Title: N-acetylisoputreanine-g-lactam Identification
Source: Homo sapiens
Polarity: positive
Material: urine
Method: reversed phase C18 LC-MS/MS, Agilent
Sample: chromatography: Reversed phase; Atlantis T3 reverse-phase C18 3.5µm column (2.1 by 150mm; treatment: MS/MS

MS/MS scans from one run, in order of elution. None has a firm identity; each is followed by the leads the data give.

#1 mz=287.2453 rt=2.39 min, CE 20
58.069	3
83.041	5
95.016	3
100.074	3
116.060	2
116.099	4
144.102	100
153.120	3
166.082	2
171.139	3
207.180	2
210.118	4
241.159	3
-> Tentatively N1,N12-Diacetylspermine, CC(=O)NCCCNCCCCNCCCNC(C)=O (C14H30N4O2, [M+H]+). This scan alone may not settle the call. (p = 0.62).
Assigned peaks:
144.102 = C7H14NO2+
Ranked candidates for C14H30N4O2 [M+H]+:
0.62 N1,N12-Diacetylspermine, CC(=O)NCCCNCCCCNCCCNC(C)=O
0.38 other

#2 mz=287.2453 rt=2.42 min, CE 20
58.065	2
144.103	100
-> Tentatively N1,N12-Diacetylspermine, CC(=O)NCCCNCCCCNCCCNC(C)=O (C14H30N4O2, [M+H]+). Likely class: Carboximidic acids and derivatives. This scan alone may not settle the call. (p = 0.67).
Assigned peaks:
144.103 = C7H14NO2+
Ranked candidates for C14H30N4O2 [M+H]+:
0.67 N1,N12-Diacetylspermine, CC(=O)NCCCNCCCCNCCCNC(C)=O
0.33 other

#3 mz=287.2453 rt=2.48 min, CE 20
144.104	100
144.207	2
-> The ion is C14H31N4O2+. This scan alone may not settle the call. Much of the strong signal is not assigned to this ion.

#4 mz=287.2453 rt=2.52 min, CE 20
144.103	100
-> Tentatively N1,N12-Diacetylspermine, CC(=O)NCCCNCCCCNCCCNC(C)=O (C14H30N4O2, [M+H]+). Likely class: Carboximidic acids and derivatives. This scan alone may not settle the call. (p = 0.68).
Assigned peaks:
144.103 = C7H14NO2+
Ranked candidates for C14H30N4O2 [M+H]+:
0.68 N1,N12-Diacetylspermine, CC(=O)NCCCNCCCCNCCCNC(C)=O
0.32 other

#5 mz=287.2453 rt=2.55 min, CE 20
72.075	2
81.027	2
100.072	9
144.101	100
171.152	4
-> Tentatively N1,N12-Diacetylspermine, CC(=O)NCCCNCCCCNCCCNC(C)=O (C14H30N4O2, [M+H]+). Likely class: Carboximidic acids and derivatives. This scan alone may not settle the call. (p = 0.68).
Assigned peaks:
144.101 = C7H14NO2+
Ranked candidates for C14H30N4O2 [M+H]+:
0.68 N1,N12-Diacetylspermine, CC(=O)NCCCNCCCCNCCCNC(C)=O
0.32 other

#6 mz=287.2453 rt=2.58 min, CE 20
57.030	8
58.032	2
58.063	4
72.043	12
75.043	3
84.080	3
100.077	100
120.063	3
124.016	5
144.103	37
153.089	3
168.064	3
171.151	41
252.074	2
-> The ion is C14H31N4O2+. Much of the strong signal is not assigned to this ion.

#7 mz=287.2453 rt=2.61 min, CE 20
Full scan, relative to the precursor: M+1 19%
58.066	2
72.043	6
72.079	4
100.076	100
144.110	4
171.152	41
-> [M+H]+ of C14H30N4O2, probably N1,N12-Diacetylspermine, CC(=O)NCCCNCCCCNCCCNC(C)=O. Likely class: Carboximidic acids and derivatives. (p = 0.72).
Assigned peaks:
100.076 = C5H10NO+ (piece *CCCNC(C)=O)
Ranked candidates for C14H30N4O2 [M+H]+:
0.72 N1,N12-Diacetylspermine, CC(=O)NCCCNCCCCNCCCNC(C)=O
0.28 other

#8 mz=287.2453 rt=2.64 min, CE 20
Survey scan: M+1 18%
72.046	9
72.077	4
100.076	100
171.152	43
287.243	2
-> [M+H]+ of C14H30N4O2, probably N1,N12-Diacetylspermine, CC(=O)NCCCNCCCCNCCCNC(C)=O. Likely class: Carboximidic acids and derivatives. (p = 0.72).
Assigned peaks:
72.046 = C3H6NO+
100.076 = C5H10NO+ (piece *CCCNC(C)=O)
287.243 = precursor
Ranked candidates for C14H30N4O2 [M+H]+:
0.72 N1,N12-Diacetylspermine, CC(=O)NCCCNCCCCNCCCNC(C)=O
0.28 other
